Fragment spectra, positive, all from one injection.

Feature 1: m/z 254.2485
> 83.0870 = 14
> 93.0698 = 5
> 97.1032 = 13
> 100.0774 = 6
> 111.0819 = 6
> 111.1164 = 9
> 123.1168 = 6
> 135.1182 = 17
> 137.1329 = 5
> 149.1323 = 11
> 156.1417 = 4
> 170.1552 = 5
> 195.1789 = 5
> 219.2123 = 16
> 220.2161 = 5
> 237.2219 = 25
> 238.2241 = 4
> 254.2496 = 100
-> Probably FA 16:1 amide, C16H31NO, as [M+H]+. tR 559 s.
Fragment ions: 83.0870: C6H11+; 93.0698: C7H9+; 111.0819: C7H11O+; 123.1168: C9H15+; 135.1182: C10H15+; 137.1329: C10H17+; 170.1552: C10H20NO+ loss of C6H12; 219.2123: C16H27+ loss of H2O + NH3; 237.2219: C16H29O+ loss of NH3; 254.2496: C16H32NO+ (precursor)

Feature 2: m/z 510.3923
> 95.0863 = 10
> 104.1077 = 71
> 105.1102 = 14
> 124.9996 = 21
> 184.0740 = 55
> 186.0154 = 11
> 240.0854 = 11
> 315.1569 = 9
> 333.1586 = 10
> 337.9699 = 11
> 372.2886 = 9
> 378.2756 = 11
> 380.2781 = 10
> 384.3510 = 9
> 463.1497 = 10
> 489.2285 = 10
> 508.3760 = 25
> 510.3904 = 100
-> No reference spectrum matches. No confident formula. Low-mass fragments fit 104.1077 C5H14NO+, 95.0863 C7H11+. Possible markers: 104.1077 (choline). tR 565 s.

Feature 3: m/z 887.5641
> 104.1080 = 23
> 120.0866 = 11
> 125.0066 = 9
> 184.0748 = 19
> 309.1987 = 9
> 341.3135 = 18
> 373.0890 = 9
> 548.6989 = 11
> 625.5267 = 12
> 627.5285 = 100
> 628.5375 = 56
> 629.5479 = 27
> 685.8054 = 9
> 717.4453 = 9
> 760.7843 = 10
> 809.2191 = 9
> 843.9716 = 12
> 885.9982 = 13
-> Probably PI 38:4, C47H83O13P, as [M+H]+. tR 520 s.
Fragment ions: 184.0748: C9H12O4+•

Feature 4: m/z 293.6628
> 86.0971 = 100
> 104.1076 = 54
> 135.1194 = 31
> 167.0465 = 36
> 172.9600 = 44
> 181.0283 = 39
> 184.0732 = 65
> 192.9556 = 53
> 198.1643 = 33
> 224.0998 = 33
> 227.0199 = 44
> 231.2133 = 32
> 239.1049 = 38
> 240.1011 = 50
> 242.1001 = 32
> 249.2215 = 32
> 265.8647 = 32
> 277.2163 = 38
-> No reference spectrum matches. No confident formula. Low-mass fragments fit 86.0971 C5H12N+. tR 529 s.

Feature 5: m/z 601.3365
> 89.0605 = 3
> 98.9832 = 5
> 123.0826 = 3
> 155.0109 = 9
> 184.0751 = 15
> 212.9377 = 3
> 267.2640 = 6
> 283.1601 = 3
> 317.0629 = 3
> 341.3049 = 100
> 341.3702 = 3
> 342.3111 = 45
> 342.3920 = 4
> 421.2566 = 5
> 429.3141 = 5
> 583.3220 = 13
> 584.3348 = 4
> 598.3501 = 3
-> Best ion formula, uncertain: C27H54O12P+. This scan alone may not settle the call. tR 545 s.

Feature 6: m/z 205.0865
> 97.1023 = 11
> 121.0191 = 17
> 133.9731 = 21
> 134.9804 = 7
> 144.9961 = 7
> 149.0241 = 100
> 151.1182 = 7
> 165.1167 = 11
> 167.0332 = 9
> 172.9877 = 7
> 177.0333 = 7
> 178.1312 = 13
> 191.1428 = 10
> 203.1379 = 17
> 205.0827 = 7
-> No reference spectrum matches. Tentative formulas, best first: C12H13O3+, score 0.29. Precursor loses C4H8 to 149.0241. Low-mass fragments fit 97.1023 C7H13+. tR 537 s.

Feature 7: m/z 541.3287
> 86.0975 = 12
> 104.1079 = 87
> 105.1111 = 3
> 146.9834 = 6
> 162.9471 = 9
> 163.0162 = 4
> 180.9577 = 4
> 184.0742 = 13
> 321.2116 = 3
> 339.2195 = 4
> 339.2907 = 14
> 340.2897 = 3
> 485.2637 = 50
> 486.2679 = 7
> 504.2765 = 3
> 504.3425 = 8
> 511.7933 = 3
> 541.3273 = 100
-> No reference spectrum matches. No confident formula. Low-mass fragments fit 104.1079 C5H14NO+, 86.0975 C5H12N+. Possible markers: 104.1079 (choline). tR 515 s.

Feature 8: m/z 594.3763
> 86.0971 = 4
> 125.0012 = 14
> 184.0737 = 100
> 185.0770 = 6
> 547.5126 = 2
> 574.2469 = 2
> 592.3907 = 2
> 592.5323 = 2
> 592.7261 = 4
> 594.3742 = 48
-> C29H57NO9P+; most likely C29H56NO9P as [M+H]+. No structure assigned. This scan alone may not settle the call. tR 532 s.
Fragment ions: 86.0971: C5H12N+; 125.0012: C2H6O4P+; 184.0737: C5H15NO4P+; 594.3742: C29H57NO9P+ (precursor)

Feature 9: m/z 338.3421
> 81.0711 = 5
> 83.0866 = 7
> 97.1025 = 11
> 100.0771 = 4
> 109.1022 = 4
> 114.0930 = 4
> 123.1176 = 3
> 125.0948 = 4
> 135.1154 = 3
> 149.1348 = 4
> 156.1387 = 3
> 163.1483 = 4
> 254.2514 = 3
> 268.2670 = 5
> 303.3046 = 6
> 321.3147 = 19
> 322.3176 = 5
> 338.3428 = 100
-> The ion is C22H44NO+. This scan alone may not settle the call. tR 520 s.

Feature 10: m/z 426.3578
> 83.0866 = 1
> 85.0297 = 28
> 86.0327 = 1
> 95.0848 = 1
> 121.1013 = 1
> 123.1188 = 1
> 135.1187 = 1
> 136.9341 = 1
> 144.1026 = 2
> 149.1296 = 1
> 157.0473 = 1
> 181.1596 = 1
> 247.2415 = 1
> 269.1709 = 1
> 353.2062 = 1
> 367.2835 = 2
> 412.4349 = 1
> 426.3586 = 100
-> The ion is C25H48NO4+. This scan alone may not settle the call. tR 545 s.
Fragment ions: 85.0297: C4H5O2+; 144.1026: C7H14NO2+; 426.3586: C25H48NO4+ (precursor)

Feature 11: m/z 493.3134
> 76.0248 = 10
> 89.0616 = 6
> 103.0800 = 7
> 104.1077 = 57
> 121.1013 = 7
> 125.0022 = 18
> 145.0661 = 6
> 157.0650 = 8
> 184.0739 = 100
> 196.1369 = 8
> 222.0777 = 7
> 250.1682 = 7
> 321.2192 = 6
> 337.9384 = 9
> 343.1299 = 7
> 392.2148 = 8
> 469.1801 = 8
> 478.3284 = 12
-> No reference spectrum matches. No confident formula. Low-mass fragments fit 121.1013 C9H13+, 104.1077 C5H14NO+. Possible markers: 104.1077 (choline). tR 520 s.

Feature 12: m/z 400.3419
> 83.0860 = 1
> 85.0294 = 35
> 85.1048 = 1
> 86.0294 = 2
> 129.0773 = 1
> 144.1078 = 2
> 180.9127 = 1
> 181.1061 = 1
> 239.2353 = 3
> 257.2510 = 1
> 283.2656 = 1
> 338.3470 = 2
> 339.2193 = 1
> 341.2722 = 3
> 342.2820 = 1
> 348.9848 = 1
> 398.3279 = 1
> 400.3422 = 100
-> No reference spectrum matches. Tentative formulas, best first: C23H46NO4+, score 0.47. Low-mass fragments fit 85.0294 C4H5O2+. tR 530 s.

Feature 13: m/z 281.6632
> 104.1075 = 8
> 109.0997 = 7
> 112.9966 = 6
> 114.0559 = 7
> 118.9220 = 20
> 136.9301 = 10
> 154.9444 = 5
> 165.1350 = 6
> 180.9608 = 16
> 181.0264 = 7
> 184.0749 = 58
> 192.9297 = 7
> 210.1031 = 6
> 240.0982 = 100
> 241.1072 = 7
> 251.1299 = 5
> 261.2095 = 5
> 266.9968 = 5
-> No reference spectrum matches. No confident formula. tR 540 s.

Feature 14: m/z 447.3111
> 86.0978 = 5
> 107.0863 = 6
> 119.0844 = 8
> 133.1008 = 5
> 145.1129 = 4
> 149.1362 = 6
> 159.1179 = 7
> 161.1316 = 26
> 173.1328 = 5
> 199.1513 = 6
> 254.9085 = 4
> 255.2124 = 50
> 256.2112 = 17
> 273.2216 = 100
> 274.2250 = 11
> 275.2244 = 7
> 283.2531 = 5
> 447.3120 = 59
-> Best ion formula, uncertain: C27H43O5+. This scan alone may not settle the call. tR 534 s.

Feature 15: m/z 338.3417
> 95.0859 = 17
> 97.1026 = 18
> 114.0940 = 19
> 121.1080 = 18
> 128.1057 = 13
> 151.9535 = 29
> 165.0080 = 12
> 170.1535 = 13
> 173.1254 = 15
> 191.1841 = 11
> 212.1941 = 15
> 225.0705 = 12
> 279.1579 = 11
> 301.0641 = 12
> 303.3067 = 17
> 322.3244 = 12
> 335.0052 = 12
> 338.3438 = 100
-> Best ion formula, uncertain: C22H44NO+. This scan alone may not settle the call. tR 555 s.

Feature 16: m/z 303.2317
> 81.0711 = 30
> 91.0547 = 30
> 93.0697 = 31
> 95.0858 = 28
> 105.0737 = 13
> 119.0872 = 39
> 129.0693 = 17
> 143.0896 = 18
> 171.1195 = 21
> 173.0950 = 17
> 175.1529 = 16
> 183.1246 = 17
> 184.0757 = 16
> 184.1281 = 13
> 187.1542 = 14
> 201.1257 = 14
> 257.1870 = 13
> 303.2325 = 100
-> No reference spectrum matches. No confident formula. Low-mass fragments fit 95.0858 C7H11+, 91.0547 C7H7+. Possible markers: 91.0547 (benzyl or tropylium). tR 524 s.

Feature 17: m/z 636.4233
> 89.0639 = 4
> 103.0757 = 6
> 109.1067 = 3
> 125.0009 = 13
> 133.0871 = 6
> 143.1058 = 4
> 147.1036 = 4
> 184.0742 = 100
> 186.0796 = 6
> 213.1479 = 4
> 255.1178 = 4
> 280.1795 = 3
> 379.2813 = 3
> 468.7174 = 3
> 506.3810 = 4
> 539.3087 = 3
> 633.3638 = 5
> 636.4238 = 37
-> C32H63NO9P+; most likely C32H62NO9P as [M+H]+. No structure assigned. Likely class: Glycerophospholipids. tR 567 s.
Fragment ions: 103.0757: C5H11O2+; 125.0009: C2H6O4P+; 184.0742: C5H15NO4P+; 636.4238: C32H63NO9P+ (precursor)

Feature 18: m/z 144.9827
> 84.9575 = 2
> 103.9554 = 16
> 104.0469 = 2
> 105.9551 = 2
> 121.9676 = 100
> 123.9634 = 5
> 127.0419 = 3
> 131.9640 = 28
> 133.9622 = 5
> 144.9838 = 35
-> Likely inorganic or metal-containing ion. tR 565 s.

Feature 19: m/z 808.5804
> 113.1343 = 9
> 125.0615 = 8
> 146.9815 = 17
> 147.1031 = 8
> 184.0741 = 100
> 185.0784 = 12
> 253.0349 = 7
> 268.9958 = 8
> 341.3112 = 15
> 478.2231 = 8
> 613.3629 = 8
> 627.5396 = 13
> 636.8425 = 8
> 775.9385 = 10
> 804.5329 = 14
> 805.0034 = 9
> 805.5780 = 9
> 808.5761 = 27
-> Best ion formula, uncertain: C44H84NNaO8P+. Another ion of the same compound would help confirm this. tR 521 s.
Fragment ions: 147.1031: C7H15O3+; 627.5396: C41H71O4+

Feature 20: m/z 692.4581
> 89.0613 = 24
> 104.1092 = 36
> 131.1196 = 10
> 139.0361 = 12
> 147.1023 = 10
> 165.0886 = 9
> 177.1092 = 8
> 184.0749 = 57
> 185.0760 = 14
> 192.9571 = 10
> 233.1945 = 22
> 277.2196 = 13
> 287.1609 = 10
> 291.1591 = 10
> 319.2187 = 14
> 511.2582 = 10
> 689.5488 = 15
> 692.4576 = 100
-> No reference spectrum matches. No confident formula. Low-mass fragments fit 147.1023 C7H15O3+. tR 554 s.

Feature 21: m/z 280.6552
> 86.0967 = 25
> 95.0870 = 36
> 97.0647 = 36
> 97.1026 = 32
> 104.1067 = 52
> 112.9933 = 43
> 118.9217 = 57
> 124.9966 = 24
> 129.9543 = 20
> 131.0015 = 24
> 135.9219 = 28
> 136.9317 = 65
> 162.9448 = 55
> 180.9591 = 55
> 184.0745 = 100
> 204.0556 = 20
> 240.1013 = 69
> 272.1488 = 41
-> Likely inorganic or metal-containing ion. This scan alone may not settle the call. tR 517 s.

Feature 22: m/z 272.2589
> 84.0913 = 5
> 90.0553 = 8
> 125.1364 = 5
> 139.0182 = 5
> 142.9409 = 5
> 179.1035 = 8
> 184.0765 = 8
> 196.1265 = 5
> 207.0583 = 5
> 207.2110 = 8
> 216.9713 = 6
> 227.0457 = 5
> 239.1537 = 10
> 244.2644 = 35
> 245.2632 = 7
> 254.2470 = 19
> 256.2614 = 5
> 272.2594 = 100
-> Best ion formula, uncertain: C16H34NO2+. tR 528 s.

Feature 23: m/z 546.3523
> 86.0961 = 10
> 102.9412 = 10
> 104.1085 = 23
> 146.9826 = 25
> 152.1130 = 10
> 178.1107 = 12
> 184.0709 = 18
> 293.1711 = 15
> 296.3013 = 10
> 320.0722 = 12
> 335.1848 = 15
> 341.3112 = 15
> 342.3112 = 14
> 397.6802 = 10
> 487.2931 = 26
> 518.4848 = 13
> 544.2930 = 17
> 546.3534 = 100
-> Best ion formula, uncertain: C26H54NNaO7P+. tR 543 s.

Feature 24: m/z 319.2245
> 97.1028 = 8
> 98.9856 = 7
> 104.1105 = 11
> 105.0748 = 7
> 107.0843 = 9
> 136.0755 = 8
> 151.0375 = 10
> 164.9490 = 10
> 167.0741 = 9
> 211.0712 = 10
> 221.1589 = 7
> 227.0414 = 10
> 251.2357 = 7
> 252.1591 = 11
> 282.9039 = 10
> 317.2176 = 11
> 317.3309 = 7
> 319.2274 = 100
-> The ion is C18H32NaO3+. Another ion of the same compound would help confirm this. tR 547 s.

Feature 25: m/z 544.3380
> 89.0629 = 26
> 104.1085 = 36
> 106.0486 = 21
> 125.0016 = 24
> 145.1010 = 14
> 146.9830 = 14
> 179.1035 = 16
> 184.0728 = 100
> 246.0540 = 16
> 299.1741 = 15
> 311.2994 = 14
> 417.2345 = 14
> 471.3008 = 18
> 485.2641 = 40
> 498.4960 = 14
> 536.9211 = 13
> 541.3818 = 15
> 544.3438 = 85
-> The ion is C28H51NO7P+. This scan alone may not settle the call. tR 523 s.

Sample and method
Species: Mus musculus
Mass spectrometer: maXis 4G
Dose: undiluted
Extract: methanol
Material: portal vein blood plasma
Setting: specific-pathogen-free
Project: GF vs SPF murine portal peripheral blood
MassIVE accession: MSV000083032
